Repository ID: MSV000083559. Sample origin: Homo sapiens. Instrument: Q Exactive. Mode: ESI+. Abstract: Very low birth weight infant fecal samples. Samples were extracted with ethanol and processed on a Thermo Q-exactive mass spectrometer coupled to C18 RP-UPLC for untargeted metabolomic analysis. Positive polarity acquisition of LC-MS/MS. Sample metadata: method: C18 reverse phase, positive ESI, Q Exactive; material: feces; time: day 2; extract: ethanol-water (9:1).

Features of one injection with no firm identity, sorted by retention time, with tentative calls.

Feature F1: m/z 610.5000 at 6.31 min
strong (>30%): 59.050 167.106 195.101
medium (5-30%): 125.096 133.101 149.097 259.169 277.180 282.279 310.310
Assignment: By mass alone: 149.097 C10H13O+, 133.101 C10H13+, 59.050 C3H7O+. Candidate ion formulas, none certain: C36H68NO6+ (95% of fragment height). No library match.

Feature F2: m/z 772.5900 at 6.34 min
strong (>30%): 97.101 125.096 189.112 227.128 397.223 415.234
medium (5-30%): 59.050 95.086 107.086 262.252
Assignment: Ion formula probably C43H82NO10+.
Assigned peaks: m/z 415.234 C21H35O8+; m/z 397.223 C21H33O7+; m/z 262.252 C18H32N+; m/z 227.128 C12H19O4+; m/z 189.112 C9H17O4+; m/z 125.096 C8H13O+; m/z 107.086 C8H11+; m/z 97.101 C7H13+; m/z 95.086 C7H11+; m/z 59.050 C3H7O+

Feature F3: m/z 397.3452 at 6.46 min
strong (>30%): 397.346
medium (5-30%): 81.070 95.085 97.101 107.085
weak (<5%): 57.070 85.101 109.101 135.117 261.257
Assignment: Likely formula C28H44O ([M+H]+, ion C28H45O+).
Assigned peaks: m/z 397.346 C28H45O+ (precursor); m/z 261.257 C19H33+; m/z 135.117 C10H15+; m/z 109.101 C8H13+; m/z 107.085 C8H11+; m/z 97.101 C7H13+; m/z 95.085 C7H11+; m/z 85.101 C6H13+; m/z 81.070 C6H9+; m/z 57.070 C4H9+
Ranked candidates for C28H44O [M+H]+: campesta-3,5-dien-7-one, CC(C)C(C)CCC(C)C1CCC2C3C(=O)C=C4C=CCCC4(C)C3CCC12C, p=0.10; none of these, p=0.90

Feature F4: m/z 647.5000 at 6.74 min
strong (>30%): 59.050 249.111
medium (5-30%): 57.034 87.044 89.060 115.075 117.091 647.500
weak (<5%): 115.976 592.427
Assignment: Candidate ion formulas, none certain: C36H72O7P+ (85% of fragment height); C38H67N2O6+ (85% of fragment height). The first would be C36H71O7P as [M+H]+. If C36H72O7P+: fragments: 249.111 C14H17O4+, 117.091 C6H13O2+, 115.075 C6H11O2+, 87.044 C4H7O2+, 59.050 C3H7O+, 57.034 C3H5O+. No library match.

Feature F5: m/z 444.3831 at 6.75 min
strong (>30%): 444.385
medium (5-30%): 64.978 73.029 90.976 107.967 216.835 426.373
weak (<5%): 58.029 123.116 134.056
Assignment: Ion formula probably C29H50NO2+.

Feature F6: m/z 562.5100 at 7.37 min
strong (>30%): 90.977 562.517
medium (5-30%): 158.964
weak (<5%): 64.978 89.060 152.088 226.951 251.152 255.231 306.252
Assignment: Reads as inorganic or metal-containing ion.

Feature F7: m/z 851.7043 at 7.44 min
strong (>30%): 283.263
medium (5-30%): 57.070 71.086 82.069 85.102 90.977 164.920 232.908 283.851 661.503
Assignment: Ion formula probably C53H96NaO6+.
Assigned peaks: m/z 283.263 C18H35O2+; m/z 85.102 C6H13+; m/z 71.086 C5H11+; m/z 57.070 C4H9+

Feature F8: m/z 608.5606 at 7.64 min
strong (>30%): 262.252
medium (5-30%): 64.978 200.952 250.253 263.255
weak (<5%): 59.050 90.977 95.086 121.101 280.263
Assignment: A weak lead: Cer 38:2;O3, C38H73NO4, [M+H]+.
Assigned peaks: m/z 280.263 C18H34NO+; m/z 262.252 C18H32N+; m/z 250.253 C17H32N+; m/z 121.101 C9H13+; m/z 95.086 C7H11+
